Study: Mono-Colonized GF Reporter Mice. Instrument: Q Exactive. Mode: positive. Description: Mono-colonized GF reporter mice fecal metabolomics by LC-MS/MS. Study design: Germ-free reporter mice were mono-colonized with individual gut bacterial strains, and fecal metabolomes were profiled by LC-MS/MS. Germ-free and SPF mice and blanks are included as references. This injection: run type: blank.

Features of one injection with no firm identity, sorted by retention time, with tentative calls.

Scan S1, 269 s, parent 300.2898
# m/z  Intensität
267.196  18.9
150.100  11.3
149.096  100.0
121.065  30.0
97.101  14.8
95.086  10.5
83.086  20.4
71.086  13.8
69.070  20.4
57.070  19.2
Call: Ion formula probably C18H38NO2+.

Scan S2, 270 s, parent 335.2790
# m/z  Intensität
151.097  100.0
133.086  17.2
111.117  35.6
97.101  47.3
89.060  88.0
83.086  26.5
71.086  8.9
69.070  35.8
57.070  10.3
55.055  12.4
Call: Likely formula C18H38O5 ([M+H]+, ion C18H39O5+).
Candidates for C18H38O5 [M+H]+, with the chance of each: 12-[2-[2-(2-hydroxyethoxy)ethoxy]ethoxy]dodecan-1-ol, OCCCCCCCCCCCCOCCOCCOCCO: 8%; 1-[2-[2-(2-hydroxyethoxy)ethoxy]ethoxy]dodecan-2-ol, CCCCCCCCCCC(O)COCCOCCOCCO: 7%; CCCCCCCCCCCC(O)OCCOCCOCCO (in silico): 3%; other: 82%

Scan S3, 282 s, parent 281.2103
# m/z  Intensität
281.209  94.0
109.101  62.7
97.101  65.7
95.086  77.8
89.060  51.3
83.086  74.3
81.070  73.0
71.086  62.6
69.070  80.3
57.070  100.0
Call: By mass alone: 109.101 C8H13+, 97.101 C7H13+, 95.086 C7H11+, 83.086 C6H11+, 81.070 C6H9+, 71.086 C5H11+, 69.070 C5H9+, 57.070 C4H9+. Formula: undetermined. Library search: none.

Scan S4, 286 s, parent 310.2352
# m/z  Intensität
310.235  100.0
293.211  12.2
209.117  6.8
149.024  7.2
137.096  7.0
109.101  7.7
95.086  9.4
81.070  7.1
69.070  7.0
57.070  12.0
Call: Ion formula C16H33NNaO3+; adduct and structure open. Class: Fatty Acyls. Another ion of the same compound would help confirm this.

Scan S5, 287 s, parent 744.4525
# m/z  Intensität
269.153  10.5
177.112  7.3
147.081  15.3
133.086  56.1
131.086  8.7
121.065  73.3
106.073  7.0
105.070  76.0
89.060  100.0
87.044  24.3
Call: Likely formula C38H62O13 ([M+NH4]+, ion C38H66NO13+).

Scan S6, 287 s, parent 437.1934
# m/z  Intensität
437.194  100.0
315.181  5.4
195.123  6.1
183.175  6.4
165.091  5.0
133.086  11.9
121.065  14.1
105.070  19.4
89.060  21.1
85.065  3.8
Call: Ion formula probably C24H30NaO6+. Another ion of the same compound would help confirm this.

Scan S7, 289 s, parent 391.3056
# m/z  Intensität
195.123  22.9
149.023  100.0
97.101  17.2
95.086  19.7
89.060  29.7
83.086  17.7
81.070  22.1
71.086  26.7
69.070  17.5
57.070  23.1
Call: Likely formula C21H42O6 ([M+H]+, ion C21H43O6+).

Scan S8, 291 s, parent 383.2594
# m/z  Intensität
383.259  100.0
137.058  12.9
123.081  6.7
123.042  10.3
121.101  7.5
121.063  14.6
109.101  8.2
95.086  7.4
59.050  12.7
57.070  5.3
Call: Ion formula probably C25H35O3+.

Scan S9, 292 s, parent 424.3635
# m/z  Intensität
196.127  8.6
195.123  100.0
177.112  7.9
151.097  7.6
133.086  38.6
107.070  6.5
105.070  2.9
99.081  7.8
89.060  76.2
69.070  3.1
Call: Likely formula C22H46O6 ([M+NH4]+, ion C22H50NO6+).
Candidates for C22H46O6 [M+NH4]+, with the chance of each: CCCCCCCCCCCCC(O)COCCOCCOCCOCCO: 30%; OCCCCCCCCCCCCCCOCCOCCOCCOCCO (in silico): 4%; other: 66%

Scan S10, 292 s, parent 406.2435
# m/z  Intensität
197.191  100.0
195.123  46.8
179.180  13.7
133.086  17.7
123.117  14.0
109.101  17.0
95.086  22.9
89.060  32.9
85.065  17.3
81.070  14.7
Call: Likely formula C19H32O8 ([M+NH4]+, ion C19H36NO8+).

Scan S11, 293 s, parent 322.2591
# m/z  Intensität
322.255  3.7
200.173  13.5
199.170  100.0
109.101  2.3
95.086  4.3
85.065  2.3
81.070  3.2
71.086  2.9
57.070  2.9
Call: Likely formula C16H32O5 ([M+NH4]+, ion C16H36NO5+). Much of the strong signal is not assigned to this ion.

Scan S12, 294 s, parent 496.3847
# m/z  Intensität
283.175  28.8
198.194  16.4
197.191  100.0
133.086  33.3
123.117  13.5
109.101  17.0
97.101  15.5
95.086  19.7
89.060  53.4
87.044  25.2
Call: Likely formula C25H50O8 ([M+NH4]+, ion C25H54NO8+).

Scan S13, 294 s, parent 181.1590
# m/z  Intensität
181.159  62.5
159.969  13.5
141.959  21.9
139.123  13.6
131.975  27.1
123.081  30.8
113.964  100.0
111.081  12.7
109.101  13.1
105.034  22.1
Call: Ion formula C12H21O+; adduct and structure open.

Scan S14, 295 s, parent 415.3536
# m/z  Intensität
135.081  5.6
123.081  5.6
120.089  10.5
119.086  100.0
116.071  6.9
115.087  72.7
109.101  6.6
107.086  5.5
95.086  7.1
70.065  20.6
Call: Likely formula C23H46N2O4 ([M+H]+, ion C23H47N2O4+). Class: Carboxylic acids and derivatives.
Candidates for C23H46N2O4 [M+H]+, with the chance of each: 3-hydroxyoctadecanoyl ornithine, CCCCCCCCCCCCCCCC(O)CC(=O)NC(CCCN)C(=O)O: 11%; other: 89%

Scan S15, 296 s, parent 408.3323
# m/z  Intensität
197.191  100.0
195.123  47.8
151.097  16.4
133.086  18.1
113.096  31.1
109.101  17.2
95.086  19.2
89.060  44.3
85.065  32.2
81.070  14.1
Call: Likely formula C21H42O6 ([M+NH4]+, ion C21H46NO6+).

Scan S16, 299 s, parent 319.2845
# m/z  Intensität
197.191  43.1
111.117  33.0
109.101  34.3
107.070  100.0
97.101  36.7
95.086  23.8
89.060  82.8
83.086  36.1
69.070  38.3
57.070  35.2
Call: Likely formula C18H38O4 ([M+H]+, ion C18H39O4+).

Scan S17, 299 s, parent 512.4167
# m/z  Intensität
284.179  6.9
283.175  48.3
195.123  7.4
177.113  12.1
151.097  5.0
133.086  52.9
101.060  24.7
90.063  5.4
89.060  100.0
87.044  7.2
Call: Likely formula C26H54O8 ([M+NH4]+, ion C26H58NO8+).
Candidates for C26H54O8 [M+NH4]+, with the chance of each: CCCCCCCCCCCCC(O)COCCOCCOCCOCCOCCOCCO: 5%; Dodecylheptaglycol, CCCCCCCCCCCCOCCOCCOCCOCCOCCOCCOCCO: 5%; other: 90%

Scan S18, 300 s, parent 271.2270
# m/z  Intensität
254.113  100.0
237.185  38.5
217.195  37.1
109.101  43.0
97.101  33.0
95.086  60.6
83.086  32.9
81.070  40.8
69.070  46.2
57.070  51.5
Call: Losses from the precursor: 3 H2O to 217.195. Ion formula C16H31O3+; adduct and structure open.

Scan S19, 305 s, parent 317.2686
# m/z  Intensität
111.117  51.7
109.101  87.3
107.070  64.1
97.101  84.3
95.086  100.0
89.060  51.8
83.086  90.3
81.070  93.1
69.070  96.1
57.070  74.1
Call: [M+H]+ of C18H36O4; probably 9,10-Dihydroxystearic acid, CCCCCCCCC(O)C(O)CCCCCCCC(=O)O or a near isomer. Class: Fatty Acyls.

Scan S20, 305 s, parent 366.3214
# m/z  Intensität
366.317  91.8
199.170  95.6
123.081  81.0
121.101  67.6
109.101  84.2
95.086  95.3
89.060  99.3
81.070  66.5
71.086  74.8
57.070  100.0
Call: By mass alone: 123.081 C8H11O+, 109.101 C8H13+, 95.086 C7H11+, 89.060 C4H9O2+, 81.070 C6H9+, 71.086 C5H11+, 57.070 C4H9+. Formula: undetermined. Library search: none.

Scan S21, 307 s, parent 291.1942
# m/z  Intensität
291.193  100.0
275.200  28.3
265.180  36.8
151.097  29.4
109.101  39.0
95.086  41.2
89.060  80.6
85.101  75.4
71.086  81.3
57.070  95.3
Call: Ion formula probably C16H28NaO3+.

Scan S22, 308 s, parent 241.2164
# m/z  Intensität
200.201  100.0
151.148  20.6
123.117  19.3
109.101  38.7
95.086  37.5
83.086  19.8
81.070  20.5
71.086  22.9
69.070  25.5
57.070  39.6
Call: Ion formula C15H29O2+; adduct and structure open.

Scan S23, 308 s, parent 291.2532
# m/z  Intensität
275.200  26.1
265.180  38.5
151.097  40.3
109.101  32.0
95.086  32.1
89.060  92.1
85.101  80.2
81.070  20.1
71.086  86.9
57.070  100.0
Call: Tentatively 2-[2-(2-decoxyethoxy)ethoxy]ethanol, CCCCCCCCCCOCCOCCOCCO or a related isomer (C16H34O4, [M+H]+).
Candidates for C16H34O4 [M+H]+, with the chance of each: 2-[2-(2-decoxyethoxy)ethoxy]ethanol, CCCCCCCCCCOCCOCCOCCO: 43%; other: 57%

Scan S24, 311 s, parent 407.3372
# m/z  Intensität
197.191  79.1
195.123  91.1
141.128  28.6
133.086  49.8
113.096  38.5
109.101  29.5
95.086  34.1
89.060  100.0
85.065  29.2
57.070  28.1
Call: Likely formula C22H46O6 ([M+H]+, ion C22H47O6+).
Candidates for C22H46O6 [M+H]+, with the chance of each: Laureth-5, CCCCCCCCCCCCOCCOCCOCCOCCOCCO: 21%; CCCCCCCCCCCCC(O)COCCOCCOCCOCCO: 7%; other: 72%

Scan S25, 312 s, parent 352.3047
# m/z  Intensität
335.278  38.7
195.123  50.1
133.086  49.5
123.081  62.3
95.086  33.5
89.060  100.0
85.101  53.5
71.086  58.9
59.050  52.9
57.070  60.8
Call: Losses from the precursor: NH3 to 335.278. Likely formula C18H38O5 ([M+NH4]+, ion C18H42NO5+).
Candidates for C18H38O5 [M+NH4]+, with the chance of each: 2-[2-[2-(2-decoxyethoxy)ethoxy]ethoxy]ethanol, CCCCCCCCCCOCCOCCOCCOCCO: 9%; CCCCCCCCOCC(C)OCC(C)OCCOCCO (in silico): 5%; CCCCC(CC)COCC(C)OCC(C)OCCOCCO (in silico): 3%; other: 83%

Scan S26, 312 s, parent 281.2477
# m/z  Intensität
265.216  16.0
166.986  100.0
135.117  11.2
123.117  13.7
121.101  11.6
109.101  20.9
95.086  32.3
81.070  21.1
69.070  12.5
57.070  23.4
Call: Ion formula C18H33O2+; adduct and structure open.

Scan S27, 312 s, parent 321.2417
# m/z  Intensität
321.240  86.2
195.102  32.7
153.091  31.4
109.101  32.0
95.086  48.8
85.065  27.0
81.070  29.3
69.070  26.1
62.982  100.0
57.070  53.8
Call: By mass alone: 109.101 C8H13+, 95.086 C7H11+, 85.065 C5H9O+, 81.070 C6H9+, 69.070 C5H9+, 57.070 C4H9+. Formula: undetermined. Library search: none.

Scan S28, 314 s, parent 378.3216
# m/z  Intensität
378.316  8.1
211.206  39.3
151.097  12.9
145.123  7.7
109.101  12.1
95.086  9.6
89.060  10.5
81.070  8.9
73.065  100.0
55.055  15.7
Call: Likely formula C20H40O5 ([M+NH4]+, ion C20H44NO5+).

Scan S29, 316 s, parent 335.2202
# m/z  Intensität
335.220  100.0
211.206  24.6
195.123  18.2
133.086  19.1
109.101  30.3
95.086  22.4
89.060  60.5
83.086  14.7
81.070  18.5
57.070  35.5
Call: Ion formula probably C18H32NaO4+. Another ion of the same compound would help confirm this.

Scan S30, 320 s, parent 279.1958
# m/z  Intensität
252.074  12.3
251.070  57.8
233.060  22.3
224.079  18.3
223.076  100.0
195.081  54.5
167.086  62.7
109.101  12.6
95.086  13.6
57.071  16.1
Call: Ion formula probably C17H27O3+. Possibly formed in the source. Much of the strong signal is not assigned to this ion.

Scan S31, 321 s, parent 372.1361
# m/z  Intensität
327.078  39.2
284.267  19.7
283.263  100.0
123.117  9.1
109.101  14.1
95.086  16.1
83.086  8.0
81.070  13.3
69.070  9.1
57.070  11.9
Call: Losses from the precursor: C2H7N to 327.078. By mass alone: 123.117 C9H15+, 109.101 C8H13+, 95.086 C7H11+, 83.086 C6H11+, 81.070 C6H9+, 69.070 C5H9+, 57.070 C4H9+. Formula: undetermined. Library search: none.

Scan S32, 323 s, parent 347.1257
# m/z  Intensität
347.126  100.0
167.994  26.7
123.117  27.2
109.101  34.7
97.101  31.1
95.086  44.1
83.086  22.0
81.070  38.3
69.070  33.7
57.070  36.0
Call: Likely formula C20H20O4 ([M+Na]+, ion C20H20NaO4+). Another ion of the same compound would help confirm this.

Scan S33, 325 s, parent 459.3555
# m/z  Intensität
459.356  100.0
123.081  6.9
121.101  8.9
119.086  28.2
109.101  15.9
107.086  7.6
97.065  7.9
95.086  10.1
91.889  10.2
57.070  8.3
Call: By mass alone: 123.081 C8H11O+, 119.086 C9H11+, 109.101 C8H13+, 107.086 C8H11+, 97.065 C6H9O+, 95.086 C7H11+, 57.070 C4H9+. Formula: undetermined. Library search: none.

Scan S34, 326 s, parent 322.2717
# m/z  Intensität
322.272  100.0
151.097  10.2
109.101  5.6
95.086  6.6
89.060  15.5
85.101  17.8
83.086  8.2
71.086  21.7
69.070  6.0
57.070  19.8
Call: Ion formula probably C18H37NNaO2+. Another ion of the same compound would help confirm this.
